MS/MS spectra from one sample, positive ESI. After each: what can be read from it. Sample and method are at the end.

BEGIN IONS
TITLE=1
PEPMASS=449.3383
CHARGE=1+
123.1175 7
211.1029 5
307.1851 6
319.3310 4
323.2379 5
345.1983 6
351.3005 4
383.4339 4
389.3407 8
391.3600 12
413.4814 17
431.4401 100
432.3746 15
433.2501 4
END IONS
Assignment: Tentative composition C26H45N2O4+. A better scan would help confirm this. Much of the strong signal is not assigned to this ion. Retention 40.1 min.

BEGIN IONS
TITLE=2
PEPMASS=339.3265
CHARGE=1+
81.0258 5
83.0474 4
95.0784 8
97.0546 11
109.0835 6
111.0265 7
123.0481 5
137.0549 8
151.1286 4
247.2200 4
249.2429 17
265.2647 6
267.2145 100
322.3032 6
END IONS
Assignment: Ion formula C22H43O2+; adduct and structure open. A better scan would help confirm this. Much of the strong signal is not assigned to this ion. Retention 40.2 min.

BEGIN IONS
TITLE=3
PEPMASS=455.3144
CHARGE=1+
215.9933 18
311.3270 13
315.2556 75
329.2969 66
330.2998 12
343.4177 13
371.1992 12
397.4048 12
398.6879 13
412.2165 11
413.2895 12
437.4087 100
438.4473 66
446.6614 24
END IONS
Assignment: Tentative composition C27H44NaO4+. A better scan would help confirm this. Retention 40.3 min.

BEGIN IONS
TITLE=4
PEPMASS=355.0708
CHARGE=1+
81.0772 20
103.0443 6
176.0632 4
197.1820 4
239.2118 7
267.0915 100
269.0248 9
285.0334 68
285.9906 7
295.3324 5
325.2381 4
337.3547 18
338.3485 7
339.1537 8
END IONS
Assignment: Likely siloxane background ion. A better scan would help confirm this. Retention 40.4 min.

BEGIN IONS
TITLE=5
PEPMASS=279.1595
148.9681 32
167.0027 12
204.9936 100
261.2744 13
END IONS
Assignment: Tentative composition C16H23O4+. Much of the strong signal is not assigned to this ion. Retention 40.4 min.

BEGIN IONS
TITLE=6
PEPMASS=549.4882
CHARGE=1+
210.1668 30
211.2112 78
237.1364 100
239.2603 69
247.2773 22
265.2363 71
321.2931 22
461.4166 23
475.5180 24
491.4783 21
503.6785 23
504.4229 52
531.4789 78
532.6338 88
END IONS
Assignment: Ion formula C35H65O4+; adduct and structure open. A better scan would help confirm this. Much of the strong signal is not assigned to this ion. Retention 40.6 min.

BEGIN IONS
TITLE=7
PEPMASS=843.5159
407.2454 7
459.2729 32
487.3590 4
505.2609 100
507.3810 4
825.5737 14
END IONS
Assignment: Tentative composition C46H77NaO10P+. A better scan would help confirm this. Retention 40.7 min.

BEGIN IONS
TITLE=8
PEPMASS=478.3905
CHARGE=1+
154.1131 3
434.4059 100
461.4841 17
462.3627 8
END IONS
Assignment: Tentative composition C29H52NO4+. Retention 40.8 min.

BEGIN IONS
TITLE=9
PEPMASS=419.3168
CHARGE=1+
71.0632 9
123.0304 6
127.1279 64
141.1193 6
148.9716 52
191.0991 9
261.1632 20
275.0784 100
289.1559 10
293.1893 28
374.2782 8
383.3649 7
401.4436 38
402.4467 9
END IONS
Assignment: Ion formula C26H43O4+; adduct and structure open. A better scan would help confirm this. Much of the strong signal is not assigned to this ion. Retention 40.9 min.

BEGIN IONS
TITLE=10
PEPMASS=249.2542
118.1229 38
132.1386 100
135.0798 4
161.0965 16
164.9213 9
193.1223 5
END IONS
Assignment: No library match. Formula: undetermined. Fragments with one fitting formula: 132.1386 C7H18NO+, 118.1229 C6H16NO+. Retention 40.9 min.

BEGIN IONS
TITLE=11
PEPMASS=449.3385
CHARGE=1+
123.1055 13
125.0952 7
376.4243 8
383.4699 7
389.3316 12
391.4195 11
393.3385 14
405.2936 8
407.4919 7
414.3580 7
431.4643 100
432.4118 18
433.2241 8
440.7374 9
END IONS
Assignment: Tentative composition C26H45N2O4+. A better scan would help confirm this. Much of the strong signal is not assigned to this ion. Retention 41.1 min.

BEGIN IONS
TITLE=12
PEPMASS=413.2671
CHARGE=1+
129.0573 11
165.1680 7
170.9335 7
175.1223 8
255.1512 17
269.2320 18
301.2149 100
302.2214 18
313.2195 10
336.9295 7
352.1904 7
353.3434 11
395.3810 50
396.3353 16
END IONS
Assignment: Tentative composition C24H38NaO4+. Retention 41.3 min.

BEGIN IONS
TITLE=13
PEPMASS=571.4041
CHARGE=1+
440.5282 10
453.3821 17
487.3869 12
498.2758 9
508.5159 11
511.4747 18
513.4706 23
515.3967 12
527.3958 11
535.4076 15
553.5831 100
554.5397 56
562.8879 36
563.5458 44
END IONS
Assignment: Tentative composition C35H56ClN2O2+. A better scan would help confirm this. Much of the strong signal is not assigned to this ion. Retention 41.3 min.

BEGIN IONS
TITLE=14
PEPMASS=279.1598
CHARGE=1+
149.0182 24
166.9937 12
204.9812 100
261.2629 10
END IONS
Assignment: Ion formula C16H23O4+; adduct and structure open. A better scan would help confirm this. Much of the strong signal is not assigned to this ion. Retention 41.4 min.

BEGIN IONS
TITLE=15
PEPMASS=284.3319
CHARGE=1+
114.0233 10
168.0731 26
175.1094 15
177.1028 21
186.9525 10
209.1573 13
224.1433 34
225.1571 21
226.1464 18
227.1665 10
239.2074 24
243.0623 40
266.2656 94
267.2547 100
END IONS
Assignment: Tentative composition C19H42N+. Retention 41.6 min.

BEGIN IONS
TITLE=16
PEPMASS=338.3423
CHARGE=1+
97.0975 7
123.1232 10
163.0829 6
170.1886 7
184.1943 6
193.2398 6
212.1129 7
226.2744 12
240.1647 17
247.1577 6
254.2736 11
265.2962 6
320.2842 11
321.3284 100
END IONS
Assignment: Ion formula C22H44NO+; adduct and structure open. A better scan would help confirm this. Much of the strong signal is not assigned to this ion. Retention 41.6 min.

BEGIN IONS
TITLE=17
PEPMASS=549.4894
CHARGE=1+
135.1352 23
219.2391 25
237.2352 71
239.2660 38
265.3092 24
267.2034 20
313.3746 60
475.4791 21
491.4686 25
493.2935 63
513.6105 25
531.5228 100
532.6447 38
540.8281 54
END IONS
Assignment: Ion formula C35H65O4+; adduct and structure open. A better scan would help confirm this. Much of the strong signal is not assigned to this ion. Retention 41.6 min.

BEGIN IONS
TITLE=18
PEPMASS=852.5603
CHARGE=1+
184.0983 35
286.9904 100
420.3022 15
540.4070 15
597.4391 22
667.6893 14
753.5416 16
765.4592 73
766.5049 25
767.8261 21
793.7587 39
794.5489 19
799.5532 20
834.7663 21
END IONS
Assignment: Tentative composition C43H83NO13P+. Another ion of the same compound would help confirm this. Retention 41.6 min.

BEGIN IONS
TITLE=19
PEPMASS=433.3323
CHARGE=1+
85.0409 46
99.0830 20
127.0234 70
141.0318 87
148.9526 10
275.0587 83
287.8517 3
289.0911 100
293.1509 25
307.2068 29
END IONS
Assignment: Tentative composition C27H45O4+. A better scan would help confirm this. Much of the strong signal is not assigned to this ion. Retention 41.7 min.

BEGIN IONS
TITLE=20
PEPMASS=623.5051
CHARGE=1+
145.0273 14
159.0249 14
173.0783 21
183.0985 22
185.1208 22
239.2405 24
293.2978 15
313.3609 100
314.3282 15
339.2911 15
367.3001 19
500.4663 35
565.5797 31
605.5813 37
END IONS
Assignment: Ion formula C41H67O4+; adduct and structure open. A better scan would help confirm this. Much of the strong signal is not assigned to this ion. Retention 41.7 min.

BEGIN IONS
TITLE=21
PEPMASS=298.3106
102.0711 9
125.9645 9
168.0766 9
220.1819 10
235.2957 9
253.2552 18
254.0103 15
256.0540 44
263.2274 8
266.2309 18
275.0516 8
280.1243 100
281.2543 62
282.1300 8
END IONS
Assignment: Tentative composition C19H40NO+. Much of the strong signal is not assigned to this ion. Retention 41.8 min.

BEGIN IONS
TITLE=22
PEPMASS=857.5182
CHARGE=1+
282.9473 100 C4H5NaO11P+
575.5925 40
597.6367 52
615.6775 4
770.6463 6
783.6281 4
798.0521 3
END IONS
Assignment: Ion C43H79NaO13P+, likely [M+Na]+ of C43H79O13P; structure open. Likely class: Glycerophospholipids. A better scan would help confirm this. Retention 41.8 min.

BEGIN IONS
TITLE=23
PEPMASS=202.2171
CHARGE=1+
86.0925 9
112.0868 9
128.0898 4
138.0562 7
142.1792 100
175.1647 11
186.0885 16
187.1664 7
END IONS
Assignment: Tentative composition C12H28NO+. Much of the strong signal is not assigned to this ion. Retention 41.8 min.

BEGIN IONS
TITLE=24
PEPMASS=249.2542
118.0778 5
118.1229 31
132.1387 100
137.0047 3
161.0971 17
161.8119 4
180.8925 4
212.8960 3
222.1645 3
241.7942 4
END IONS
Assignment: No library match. Formula: undetermined. Fragments with one fitting formula: 132.1387 C7H18NO+, 118.1229 C6H16NO+. Retention 42.0 min.

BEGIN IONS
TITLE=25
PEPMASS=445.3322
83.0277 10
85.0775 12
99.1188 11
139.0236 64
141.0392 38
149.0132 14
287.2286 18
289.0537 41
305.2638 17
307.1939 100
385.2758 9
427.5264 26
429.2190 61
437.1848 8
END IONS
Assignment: Tentative composition C28H45O4+. A better scan would help confirm this. Much of the strong signal is not assigned to this ion. Retention 42.2 min.

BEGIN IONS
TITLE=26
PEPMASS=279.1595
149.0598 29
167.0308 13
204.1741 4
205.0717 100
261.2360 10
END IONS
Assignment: Tentative composition C16H23O4+. Much of the strong signal is not assigned to this ion. Retention 42.5 min.

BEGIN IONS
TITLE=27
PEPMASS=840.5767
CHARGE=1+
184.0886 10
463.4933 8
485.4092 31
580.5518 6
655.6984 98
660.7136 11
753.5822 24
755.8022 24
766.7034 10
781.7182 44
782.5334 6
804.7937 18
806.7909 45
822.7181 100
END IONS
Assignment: Tentative composition C46H83NO10P+. A better scan would help confirm this. Much of the strong signal is not assigned to this ion. Retention 42.6 min.

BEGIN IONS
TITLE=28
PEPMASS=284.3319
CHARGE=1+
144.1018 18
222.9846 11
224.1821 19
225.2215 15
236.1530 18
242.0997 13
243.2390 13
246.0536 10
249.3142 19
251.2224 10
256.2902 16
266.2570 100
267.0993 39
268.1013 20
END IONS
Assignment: Tentative composition C19H42N+. Much of the strong signal is not assigned to this ion. Retention 42.6 min.

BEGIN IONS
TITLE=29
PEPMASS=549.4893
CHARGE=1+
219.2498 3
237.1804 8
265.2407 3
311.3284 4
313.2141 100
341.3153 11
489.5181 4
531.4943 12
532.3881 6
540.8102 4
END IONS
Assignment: Ion formula C35H65O4+; adduct and structure open. A better scan would help confirm this. Much of the strong signal is not assigned to this ion. Retention 42.7 min.

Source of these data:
Source: Homo sapiens
Mass spectrometer: LTQ Orbitrap Velos
This injection: method: lipidomics LC-MS/MS, positive mode, HSS T3, LTQ Orbitrap Velos; treatment: mock infection (no virus); time: 36 h; material: primary lung fibroblasts
Study: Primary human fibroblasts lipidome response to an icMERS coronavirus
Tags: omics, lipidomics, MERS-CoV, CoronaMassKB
